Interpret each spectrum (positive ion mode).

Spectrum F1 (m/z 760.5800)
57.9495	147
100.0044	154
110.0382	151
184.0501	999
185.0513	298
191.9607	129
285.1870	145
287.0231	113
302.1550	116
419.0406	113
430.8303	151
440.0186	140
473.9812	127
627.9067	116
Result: Ion formula probably C42H83NO8P+. This scan alone may not settle the call. Some main peaks are unassigned, so the spectrum may be mixed. Eluted at 272 s.

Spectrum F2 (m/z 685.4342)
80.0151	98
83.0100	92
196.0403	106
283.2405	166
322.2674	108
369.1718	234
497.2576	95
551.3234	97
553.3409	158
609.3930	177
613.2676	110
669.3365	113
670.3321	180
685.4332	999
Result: Ion formula probably C42H63NaO4P+. This ion alone may not settle the call. Eluted at 400 s.

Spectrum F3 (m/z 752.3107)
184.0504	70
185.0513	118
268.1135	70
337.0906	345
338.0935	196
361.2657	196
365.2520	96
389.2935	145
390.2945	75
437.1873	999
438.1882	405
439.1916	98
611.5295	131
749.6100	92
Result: Ranked ion formulas (unconfirmed): C29H55NO19P+ 0.11. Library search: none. Eluted at 304 s.

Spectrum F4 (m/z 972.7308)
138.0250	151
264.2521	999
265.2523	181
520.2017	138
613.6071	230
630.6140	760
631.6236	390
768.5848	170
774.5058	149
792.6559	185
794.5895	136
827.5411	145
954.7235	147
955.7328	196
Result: Ion formula probably C54H102NO13+. Class: Sphingolipids. Confidence 0.82. Eluted at 332 s.
Peak assignments: 265.2523 C18H33O+ | 630.6140 C42H80NO2+ | 768.5848 C40H82NO12+ | 792.6559 C44H90NO10+ | 794.5895 C46H82O10+• | 954.7235 C54H100NO12+ | 955.7328 C54H101NO12+•

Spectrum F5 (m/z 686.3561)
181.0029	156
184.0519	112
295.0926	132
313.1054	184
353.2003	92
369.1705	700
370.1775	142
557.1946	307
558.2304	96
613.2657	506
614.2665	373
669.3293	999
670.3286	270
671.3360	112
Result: Losses from the precursor: NH3 to 669.3293. No confident formula. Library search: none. Eluted at 392 s.

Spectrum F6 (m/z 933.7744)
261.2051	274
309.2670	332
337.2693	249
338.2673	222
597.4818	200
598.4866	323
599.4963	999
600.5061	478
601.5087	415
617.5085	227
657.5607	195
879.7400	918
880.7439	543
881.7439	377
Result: Ion formula probably C57H105O9+. This scan alone may not settle the call. Eluted at 399 s.

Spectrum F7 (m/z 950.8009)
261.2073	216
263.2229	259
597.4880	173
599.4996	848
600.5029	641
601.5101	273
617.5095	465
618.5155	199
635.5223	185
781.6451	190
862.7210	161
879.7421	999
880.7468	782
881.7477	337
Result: Ion formula probably C57H108NO9+. Confidence 0.58. Eluted at 402 s.
Peak assignments: 261.2073 C14H29O4+ | 263.2229 C14H31O4+ | 601.5101 C38H67NO4+• | 617.5095 C39H69O5+ | 635.5223 C39H71O6+ | 781.6451 C46H87NO8+• | 862.7210 C53H98O8+• | 879.7421 C57H99O6+ | 880.7468 C57H100O6+•

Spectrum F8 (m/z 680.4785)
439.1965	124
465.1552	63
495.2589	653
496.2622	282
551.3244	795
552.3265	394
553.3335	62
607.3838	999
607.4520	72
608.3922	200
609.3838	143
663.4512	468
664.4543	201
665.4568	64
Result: Ion formula probably C42H67NO4P+. Eluted at 407 s.

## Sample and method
Source: Homo sapiens
Instrument: maXis
Preparation in this study: Sputum thawed, extracted with ethyl acetate/methanol or ethanol, diluted in methanol with ampicillin standard; UPLC Kinetex C18 column, 0.1% formic acid water/acetonitrile gradient, Bruker maXis impact qTOF.
Study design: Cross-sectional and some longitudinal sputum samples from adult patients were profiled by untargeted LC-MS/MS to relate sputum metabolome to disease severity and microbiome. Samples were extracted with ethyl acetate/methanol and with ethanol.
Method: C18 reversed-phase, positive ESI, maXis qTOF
Material: mouth rinse
Study: Cross Sectional CF Sputum Samples
